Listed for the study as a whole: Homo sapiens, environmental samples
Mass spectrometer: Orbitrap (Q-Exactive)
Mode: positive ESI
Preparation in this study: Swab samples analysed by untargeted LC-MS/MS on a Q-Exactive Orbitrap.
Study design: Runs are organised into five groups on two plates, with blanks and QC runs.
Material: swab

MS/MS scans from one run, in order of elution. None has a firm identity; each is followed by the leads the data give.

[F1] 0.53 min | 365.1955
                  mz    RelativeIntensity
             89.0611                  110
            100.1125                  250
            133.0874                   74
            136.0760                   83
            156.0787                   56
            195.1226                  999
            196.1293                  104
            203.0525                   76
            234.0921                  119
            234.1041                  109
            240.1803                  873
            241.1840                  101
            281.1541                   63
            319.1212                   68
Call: Low-mass fragments fit 136.0760 C8H10NO+, 100.1125 C6H14N+. No formula scored well. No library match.

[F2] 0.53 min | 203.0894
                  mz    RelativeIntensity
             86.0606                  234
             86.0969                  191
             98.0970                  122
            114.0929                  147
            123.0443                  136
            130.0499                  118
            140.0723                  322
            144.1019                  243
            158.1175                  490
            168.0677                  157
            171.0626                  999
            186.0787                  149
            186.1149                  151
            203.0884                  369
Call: Precursor loses CH4O to 171.0626. Low-mass fragments fit 130.0499 C5H8NO3+, 98.0970 C6H12N+, 86.0606 C4H8NO+. No formula scored well. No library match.

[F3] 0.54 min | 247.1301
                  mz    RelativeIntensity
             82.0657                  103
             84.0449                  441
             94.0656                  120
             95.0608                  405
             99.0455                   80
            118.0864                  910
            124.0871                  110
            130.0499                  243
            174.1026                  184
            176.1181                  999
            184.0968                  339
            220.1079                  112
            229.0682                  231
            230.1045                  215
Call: Best ion formula, uncertain: C13H20NaO3+. This ion alone may not settle the call. Some main peaks are unassigned, so the spectrum may be mixed.

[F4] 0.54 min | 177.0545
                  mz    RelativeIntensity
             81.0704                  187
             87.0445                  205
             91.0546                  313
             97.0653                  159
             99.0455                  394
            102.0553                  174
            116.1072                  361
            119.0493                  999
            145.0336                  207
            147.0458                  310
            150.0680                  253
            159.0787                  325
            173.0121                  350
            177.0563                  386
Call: Best ion formula, uncertain: C10H9O3+.

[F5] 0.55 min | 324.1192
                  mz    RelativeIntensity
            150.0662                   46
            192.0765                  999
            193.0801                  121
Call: Precursor loses C5H8O4 to 192.0765. Ranked ion formulas (unconfirmed): C14H18N3O6+ 0.30. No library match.

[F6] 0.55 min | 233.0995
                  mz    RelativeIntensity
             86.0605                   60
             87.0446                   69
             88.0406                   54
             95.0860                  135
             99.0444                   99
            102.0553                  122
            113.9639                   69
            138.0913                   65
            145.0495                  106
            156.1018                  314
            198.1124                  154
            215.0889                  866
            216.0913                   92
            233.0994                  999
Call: Best ion formula, uncertain: C8H18NaO6+. This ion alone may not settle the call. Confidence 0.50.
Peak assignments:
  233.0994: precursor
  215.0889: C8H16NaO5+ loss of H2O
  145.0495: C6H9O4+ loss of C2H9NaO2
  99.0444: C5H7O2+
  95.0860: C7H11+
  87.0446: C4H7O2+

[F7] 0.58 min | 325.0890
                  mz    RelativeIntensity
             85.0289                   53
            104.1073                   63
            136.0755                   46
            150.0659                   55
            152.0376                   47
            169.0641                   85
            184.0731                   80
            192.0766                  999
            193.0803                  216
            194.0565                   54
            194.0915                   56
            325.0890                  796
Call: Best ion formula, uncertain: C13H18NaO8+. This scan alone may not settle the call. Confidence 0.84.
Peak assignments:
  325.0890: precursor
  169.0641: C12H9O+
  85.0289: C4H5O2+

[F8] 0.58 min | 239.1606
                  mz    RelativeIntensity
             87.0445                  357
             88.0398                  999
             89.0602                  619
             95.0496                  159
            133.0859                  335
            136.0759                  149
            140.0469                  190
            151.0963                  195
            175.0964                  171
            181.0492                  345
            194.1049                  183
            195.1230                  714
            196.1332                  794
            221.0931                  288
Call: Low-mass fragments fit 89.0602 C4H9O2+, 87.0445 C4H7O2+. No formula scored well. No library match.

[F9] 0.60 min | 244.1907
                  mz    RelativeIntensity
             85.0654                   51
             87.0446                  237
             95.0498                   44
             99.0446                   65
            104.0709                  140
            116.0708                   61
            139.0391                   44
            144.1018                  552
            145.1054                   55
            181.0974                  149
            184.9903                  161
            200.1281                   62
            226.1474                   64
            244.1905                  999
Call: Likely formula C13H25NO3 ([M+H]+, ion C13H26NO3+). Confidence 0.81.
Peak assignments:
  244.1905: precursor
  200.1281: C10H18NO3+ loss of C3H8
  144.1018: C7H14NO2+
  116.0708: C5H10NO2+
  104.0709: C4H10NO2+
  99.0446: C5H7O2+
  95.0498: C6H7O+
  87.0446: C4H7O2+
  85.0654: C5H9O+

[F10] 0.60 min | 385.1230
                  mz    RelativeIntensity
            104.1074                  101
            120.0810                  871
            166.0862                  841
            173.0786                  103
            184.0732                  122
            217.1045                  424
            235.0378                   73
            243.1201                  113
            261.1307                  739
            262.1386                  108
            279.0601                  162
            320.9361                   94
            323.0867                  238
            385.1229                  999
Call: Low-mass fragments fit 120.0810 C8H10N+, 104.1074 C5H14NO+. No formula scored well. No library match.

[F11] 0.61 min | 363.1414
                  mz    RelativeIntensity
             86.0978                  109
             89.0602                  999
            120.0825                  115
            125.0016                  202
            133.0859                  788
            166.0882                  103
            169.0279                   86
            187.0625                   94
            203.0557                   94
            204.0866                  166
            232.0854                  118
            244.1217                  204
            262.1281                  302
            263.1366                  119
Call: Low-mass fragments fit 89.0602 C4H9O2+. No formula scored well. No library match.

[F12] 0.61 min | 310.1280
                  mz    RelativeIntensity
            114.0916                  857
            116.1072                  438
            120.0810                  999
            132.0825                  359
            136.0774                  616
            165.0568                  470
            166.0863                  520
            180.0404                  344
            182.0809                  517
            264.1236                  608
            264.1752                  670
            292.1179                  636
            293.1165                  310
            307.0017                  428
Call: Precursor loses H2O to 292.1179, CH2O2 to 264.1236. Low-mass fragments fit 120.0810 C8H10N+, 116.1072 C6H14NO+, 114.0916 C6H12NO+. No formula scored well. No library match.

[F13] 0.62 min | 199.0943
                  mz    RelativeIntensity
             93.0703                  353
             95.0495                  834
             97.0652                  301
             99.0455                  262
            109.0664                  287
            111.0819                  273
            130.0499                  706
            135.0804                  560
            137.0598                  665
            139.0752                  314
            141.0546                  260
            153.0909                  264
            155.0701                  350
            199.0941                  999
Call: Low-mass fragments fit 155.0701 C8H11O3+, 141.0546 C7H9O3+, 130.0499 C5H8NO3+. No formula scored well. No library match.

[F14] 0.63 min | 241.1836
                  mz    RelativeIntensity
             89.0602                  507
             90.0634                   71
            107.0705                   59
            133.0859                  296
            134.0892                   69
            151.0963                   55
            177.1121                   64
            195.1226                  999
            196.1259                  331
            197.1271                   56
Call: Likely 3,6,9,12-Tetraoxatetradecan-1-ol, CCOCCOCCOCCOCCO (C10H22O5, [M+NH4]+). Likely class: Organooxygen compounds. What was isolated is the M+1 isotope of that ion. Confidence 0.72.

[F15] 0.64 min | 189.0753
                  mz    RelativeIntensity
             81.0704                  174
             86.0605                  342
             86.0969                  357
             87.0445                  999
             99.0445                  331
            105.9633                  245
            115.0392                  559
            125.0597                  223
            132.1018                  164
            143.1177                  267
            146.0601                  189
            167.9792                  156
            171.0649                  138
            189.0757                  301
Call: Precursor loses H2O to 171.0649, CH2O2 + H2O to 125.0597. Low-mass fragments fit 125.0597 C7H9O2+, 115.0392 C5H7O3+, 99.0445 C5H7O2+, 87.0445 C4H7O2+, 86.0605 C4H8NO+, 81.0704 C6H9+. No formula scored well. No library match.
